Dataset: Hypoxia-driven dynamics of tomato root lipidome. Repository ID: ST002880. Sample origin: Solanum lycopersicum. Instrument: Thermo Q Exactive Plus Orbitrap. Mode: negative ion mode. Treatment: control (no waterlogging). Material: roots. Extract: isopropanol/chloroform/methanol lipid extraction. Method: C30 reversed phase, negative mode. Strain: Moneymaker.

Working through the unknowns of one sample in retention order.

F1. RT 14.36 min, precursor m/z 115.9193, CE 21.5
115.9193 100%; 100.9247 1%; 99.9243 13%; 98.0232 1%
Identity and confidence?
Likely inorganic or metal-containing ion. A better scan would help confirm this. (p = 0.78)

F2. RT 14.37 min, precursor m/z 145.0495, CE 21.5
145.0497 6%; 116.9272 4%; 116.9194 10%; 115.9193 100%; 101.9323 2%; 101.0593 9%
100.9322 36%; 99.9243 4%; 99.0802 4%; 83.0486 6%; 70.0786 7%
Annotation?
Likely inorganic or metal-containing ion. (p = 0.80) The spectrum may be mixed.

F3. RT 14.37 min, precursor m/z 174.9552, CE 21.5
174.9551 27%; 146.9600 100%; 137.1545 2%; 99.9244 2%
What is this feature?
Likely inorganic or metal-containing ion. A better scan would help confirm this. (p = 0.78)

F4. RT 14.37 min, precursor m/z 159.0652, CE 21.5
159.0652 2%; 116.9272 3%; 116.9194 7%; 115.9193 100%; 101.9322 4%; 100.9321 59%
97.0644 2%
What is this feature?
Likely inorganic or metal-containing ion. (p = 0.80) The spectrum may be mixed.

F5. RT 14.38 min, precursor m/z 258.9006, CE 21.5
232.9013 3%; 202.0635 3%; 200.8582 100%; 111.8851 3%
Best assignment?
Likely inorganic or metal-containing ion. (p = 0.65)

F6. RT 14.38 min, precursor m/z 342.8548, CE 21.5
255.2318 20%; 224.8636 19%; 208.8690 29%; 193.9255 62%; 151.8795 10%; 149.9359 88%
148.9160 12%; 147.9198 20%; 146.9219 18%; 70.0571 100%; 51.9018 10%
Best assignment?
Likely inorganic or metal-containing ion. (p = 0.80)

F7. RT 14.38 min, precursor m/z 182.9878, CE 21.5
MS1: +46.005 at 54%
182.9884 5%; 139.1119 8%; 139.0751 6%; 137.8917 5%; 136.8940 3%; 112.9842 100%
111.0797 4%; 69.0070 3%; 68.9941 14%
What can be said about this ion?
Likely inorganic or metal-containing ion. A better scan would help confirm this. (p = 0.78)

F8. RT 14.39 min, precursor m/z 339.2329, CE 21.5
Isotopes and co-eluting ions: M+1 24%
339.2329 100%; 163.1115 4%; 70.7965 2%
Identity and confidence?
Composition C23H31O2-; not identified further. A better scan would help confirm this.

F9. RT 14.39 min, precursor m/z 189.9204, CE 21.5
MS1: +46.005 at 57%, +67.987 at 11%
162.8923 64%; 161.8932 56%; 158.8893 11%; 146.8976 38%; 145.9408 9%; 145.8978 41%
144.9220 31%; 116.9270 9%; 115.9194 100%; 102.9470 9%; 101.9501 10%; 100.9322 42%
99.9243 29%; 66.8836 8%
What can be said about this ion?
Likely inorganic or metal-containing ion. (p = 0.80)

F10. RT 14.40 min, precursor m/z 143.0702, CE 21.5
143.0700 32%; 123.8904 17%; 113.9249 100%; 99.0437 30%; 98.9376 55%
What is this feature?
Likely inorganic or metal-containing ion. A better scan would help confirm this. (p = 0.78) The spectrum may be mixed.

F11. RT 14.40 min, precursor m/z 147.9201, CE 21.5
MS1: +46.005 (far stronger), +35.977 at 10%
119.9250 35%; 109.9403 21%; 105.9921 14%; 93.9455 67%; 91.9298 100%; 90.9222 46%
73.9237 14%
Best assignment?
Likely inorganic or metal-containing ion. (p = 0.80)

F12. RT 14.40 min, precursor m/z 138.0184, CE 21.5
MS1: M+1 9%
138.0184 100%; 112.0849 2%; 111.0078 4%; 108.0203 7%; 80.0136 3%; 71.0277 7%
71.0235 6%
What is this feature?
Likely inorganic or metal-containing ion. A better scan would help confirm this. (p = 0.78)

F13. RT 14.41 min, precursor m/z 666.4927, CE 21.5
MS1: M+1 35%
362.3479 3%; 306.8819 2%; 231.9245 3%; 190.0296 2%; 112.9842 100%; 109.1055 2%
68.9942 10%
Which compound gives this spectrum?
Best ion formula, uncertain: C36H69NNaO8-. Another ion of the same compound would help confirm this.

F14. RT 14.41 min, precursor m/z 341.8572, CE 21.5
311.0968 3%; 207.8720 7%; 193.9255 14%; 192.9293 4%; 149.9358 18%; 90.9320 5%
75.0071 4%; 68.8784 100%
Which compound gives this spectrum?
Likely inorganic or metal-containing ion. (p = 0.80)

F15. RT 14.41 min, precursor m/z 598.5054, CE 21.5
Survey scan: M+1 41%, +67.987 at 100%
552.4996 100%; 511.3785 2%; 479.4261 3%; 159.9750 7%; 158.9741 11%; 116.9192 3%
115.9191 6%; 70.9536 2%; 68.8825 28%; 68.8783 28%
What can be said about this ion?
Composition C35H68NO6-; not identified further. A better scan would help confirm this. (p = 0.96).
Peaks: 552.4996: C34H66NO4- loss of CH2O2

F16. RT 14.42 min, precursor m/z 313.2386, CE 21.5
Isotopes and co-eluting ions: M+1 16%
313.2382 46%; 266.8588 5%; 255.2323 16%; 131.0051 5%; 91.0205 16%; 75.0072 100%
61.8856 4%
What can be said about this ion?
C18H33O4-; most likely C18H34O4 as [M-H]-. No structure assigned. Some main peaks are unassigned, so the spectrum may be mixed.
